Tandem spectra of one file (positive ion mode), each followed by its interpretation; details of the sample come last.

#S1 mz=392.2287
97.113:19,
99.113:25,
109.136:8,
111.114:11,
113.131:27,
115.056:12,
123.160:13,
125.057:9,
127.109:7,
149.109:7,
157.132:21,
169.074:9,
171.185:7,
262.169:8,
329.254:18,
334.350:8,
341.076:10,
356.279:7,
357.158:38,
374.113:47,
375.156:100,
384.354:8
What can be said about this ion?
Ion formula probably C19H30N5O4+. This scan alone may not settle the call. Some main peaks are unassigned, so the spectrum may be mixed. RT = 177 s

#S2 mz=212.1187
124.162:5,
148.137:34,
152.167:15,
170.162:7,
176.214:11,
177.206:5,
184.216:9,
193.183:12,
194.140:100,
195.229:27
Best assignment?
Ion formula probably C13H14N3+. This scan alone may not settle the call. Some main peaks are unassigned, so the spectrum may be mixed. RT = 179 s

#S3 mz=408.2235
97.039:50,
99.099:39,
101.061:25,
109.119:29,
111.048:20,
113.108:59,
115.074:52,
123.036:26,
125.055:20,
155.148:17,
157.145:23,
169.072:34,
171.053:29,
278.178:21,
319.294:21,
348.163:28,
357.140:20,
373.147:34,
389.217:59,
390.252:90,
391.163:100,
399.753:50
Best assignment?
By mass alone: 169.072 C6H9N4O2+, 157.145 C7H17N4+, 113.108 C6H13N2+, 97.039 C4H5N2O+. RT = 182 s

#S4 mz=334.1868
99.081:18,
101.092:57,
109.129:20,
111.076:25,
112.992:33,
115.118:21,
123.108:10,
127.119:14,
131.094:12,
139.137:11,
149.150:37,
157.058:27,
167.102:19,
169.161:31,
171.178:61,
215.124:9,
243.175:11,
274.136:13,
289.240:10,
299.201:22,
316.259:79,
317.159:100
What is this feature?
Ion formula C15H28NO7+; adduct and structure open. This scan alone may not settle the call. Some main peaks are unassigned, so the spectrum may be mixed. RT = 185 s

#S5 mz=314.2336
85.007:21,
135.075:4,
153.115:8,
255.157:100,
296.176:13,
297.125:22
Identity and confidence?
Ion formula C17H32NO4+; adduct and structure open. This scan alone may not settle the call. RT = 191 s

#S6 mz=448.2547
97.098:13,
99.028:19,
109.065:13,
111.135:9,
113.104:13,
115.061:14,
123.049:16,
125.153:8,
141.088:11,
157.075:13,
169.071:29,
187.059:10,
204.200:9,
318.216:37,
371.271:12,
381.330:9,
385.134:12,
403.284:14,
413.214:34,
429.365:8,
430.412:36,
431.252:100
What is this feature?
By mass alone: 109.065 C7H9O+. RT = 194 s

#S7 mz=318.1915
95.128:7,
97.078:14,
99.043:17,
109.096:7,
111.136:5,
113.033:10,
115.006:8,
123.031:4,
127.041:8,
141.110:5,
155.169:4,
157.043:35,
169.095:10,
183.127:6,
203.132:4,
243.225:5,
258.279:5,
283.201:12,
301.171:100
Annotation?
Ion formula C15H28NO6+; adduct and structure open. This scan alone may not settle the call. Some main peaks are unassigned, so the spectrum may be mixed. RT = 200 s

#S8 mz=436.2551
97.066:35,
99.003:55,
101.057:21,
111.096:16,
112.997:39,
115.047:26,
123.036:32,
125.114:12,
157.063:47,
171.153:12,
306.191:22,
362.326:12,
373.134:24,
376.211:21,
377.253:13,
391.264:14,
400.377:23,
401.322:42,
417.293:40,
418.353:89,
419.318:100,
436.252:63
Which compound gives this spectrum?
Ion formula probably C20H38NO9+. This scan alone may not settle the call. Some main peaks are unassigned, so the spectrum may be mixed. RT = 202 s

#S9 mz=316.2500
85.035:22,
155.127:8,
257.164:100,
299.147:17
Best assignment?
Ion formula C17H34NO4+; adduct and structure open. This scan alone may not settle the call. RT = 204 s

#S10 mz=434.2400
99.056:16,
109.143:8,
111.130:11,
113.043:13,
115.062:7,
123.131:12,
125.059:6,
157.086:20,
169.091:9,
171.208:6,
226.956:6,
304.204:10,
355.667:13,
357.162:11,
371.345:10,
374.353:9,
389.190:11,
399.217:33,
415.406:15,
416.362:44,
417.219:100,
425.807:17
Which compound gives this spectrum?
Ion formula probably C20H36NO9+. This scan alone may not settle the call. RT = 206 s

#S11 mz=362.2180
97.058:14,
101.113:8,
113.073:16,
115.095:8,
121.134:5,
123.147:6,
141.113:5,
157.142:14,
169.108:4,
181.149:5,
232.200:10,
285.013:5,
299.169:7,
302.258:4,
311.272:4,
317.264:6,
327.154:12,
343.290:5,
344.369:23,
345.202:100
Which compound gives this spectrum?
Ion formula C17H32NO7+; adduct and structure open. This scan alone may not settle the call. Some main peaks are unassigned, so the spectrum may be mixed. RT = 208 s

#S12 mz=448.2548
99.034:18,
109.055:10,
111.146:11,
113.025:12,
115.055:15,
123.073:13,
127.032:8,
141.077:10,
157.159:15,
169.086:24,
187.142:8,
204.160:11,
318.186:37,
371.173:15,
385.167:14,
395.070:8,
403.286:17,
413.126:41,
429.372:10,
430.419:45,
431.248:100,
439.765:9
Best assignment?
By mass alone: 157.159 C10H21O+, 141.077 C5H9N4O+, 115.055 C9H7+. RT = 218 s

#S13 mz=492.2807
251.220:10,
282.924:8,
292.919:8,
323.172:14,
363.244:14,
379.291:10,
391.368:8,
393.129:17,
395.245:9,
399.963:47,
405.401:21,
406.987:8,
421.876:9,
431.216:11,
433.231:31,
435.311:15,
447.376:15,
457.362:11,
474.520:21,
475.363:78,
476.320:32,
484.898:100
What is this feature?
Ion formula probably C23H42NO10+. This scan alone may not settle the call. Some main peaks are unassigned, so the spectrum may be mixed. RT = 219 s

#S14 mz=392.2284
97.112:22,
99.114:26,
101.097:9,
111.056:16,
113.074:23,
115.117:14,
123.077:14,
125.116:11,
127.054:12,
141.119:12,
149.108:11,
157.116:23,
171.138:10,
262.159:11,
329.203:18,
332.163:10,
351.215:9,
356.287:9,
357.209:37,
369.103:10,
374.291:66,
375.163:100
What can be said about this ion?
By mass alone: 127.054 C10H7+, 111.056 C5H7N2O+. RT = 224 s

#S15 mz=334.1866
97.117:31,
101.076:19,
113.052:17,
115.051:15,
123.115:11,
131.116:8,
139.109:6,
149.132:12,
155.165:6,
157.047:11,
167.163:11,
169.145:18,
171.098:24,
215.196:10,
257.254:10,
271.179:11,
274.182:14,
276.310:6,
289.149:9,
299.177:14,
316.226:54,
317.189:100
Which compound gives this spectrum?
Ion formula C15H28NO7+; adduct and structure open. This scan alone may not settle the call. RT = 228 s

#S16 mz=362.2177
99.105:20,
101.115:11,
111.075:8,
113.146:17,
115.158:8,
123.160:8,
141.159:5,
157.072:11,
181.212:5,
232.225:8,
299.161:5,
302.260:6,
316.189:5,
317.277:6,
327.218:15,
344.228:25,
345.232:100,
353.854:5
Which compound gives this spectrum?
Ion formula C17H32NO7+; adduct and structure open. This scan alone may not settle the call. Some main peaks are unassigned, so the spectrum may be mixed. RT = 228 s

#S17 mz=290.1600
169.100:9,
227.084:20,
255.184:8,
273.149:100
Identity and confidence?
Ion formula C13H24NO6+; adduct and structure open. This scan alone may not settle the call. Some main peaks are unassigned, so the spectrum may be mixed. RT = 233 s

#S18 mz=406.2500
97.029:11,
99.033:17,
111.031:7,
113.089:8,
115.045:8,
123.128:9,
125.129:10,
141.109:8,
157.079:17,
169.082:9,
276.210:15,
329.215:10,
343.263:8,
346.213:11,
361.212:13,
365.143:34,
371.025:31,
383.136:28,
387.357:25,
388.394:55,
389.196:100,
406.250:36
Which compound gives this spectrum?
By mass alone: 97.029 C5H5O2+. RT = 241 s

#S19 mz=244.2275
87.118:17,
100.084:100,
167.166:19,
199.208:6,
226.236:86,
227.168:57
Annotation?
Ion formula probably C14H30NO2+. This scan alone may not settle the call. RT = 243 s

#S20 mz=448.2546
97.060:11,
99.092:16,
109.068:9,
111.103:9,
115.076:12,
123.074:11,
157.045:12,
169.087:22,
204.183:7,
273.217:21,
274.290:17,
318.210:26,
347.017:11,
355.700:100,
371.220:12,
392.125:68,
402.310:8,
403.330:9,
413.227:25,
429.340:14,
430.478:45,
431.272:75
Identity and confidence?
By mass alone: 115.076 C6H11O2+, 99.092 C5H11N2+. RT = 244 s

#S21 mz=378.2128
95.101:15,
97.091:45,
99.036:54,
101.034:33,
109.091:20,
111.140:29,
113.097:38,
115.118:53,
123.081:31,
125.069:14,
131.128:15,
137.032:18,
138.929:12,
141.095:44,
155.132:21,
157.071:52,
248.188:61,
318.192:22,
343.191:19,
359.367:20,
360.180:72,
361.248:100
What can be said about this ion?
Precursor loses C2H4O2 to 318.192. By mass alone: 123.081 C8H11O+, 113.097 C7H13O+. RT = 248 s

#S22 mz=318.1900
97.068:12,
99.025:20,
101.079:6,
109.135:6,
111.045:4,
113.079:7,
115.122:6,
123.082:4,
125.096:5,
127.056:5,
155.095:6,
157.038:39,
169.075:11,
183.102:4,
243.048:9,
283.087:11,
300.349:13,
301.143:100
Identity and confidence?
Ion formula C15H28NO6+; adduct and structure open. This scan alone may not settle the call. Some main peaks are unassigned, so the spectrum may be mixed. RT = 249 s

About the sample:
Species: Homo sapiens
Instrument: LTQ Velos ETD
Method: LC-MS/MS lipidomics, positive mode
Material: blood plasma
Project: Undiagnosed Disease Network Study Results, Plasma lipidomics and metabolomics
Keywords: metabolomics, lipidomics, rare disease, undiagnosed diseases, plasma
